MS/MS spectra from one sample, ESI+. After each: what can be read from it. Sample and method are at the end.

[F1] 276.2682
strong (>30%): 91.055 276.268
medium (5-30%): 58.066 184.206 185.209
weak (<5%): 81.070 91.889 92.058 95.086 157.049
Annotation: [M]+ of C19H34N; a weak lead is Benzyl-dimethyl-decylammonium, CCCCCCCCCC[N+](C)(C)Cc1ccccc1 or something close to it. Class: Benzene and substituted derivatives. RT 275 s.
Candidates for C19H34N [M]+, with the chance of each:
Benzyl-dimethyl-decylammonium, CCCCCCCCCC[N+](C)(C)Cc1ccccc1, p=0.59
not listed, p=0.41
Fragment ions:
276.268 precursor
184.206 C12H26N+ (C7H8 lost)
95.086 C7H11+
91.055 C7H7+
81.070 C6H9+
58.066 C3H8N+

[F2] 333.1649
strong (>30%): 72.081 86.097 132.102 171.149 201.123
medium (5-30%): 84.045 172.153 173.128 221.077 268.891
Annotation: Neutral losses: C5H8O4 to 201.123. Fragments with one fitting formula: 173.128 C8H17N2O2+, 171.149 C9H19N2O+, 132.102 C6H14NO2+, 86.097 C5H12N+, 84.045 C4H6NO+. No formula scored well. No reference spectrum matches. RT 23 s.

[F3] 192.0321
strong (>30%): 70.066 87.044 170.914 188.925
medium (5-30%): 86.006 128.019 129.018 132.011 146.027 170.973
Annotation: Ion formula probably C6H10NO4S+. Class: Carboxylic acids and derivatives. RT 43 s.
Candidates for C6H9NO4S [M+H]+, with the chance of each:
2-(carboxymethyl)-1,3-thiazolidine-4-carboxylic acid, O=C(O)CC1NC(C(=O)O)CS1, p=0.11
not listed, p=0.89
Fragment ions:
146.027 C5H8NO2S+ (CH2O2 lost)
132.011 C4H6NO2S+ (C2H4O2 lost)
129.018 C5H5O4+ (CH5NS lost)
87.044 C4H7O2+
86.006 C3H4NS+
70.066 C4H8N+

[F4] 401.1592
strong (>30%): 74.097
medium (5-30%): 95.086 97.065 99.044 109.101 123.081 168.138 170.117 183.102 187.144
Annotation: Fragments with one fitting formula: 168.138 C10H18NO+, 123.081 C8H11O+, 109.101 C8H13+, 99.044 C5H7O2+, 97.065 C6H9O+, 95.086 C7H11+. No formula scored well. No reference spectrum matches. RT 208 s.

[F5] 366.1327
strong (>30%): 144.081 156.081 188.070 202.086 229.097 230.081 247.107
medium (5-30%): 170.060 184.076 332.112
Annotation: Fragments with one fitting formula: 156.081 C11H10N+, 144.081 C10H10N+. No formula scored well. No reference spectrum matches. RT 29 s.

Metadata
Source: Homo sapiens
MS platform: Q Exactive
Study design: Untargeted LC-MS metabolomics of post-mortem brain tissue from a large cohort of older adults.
Material: brain tissue
Project: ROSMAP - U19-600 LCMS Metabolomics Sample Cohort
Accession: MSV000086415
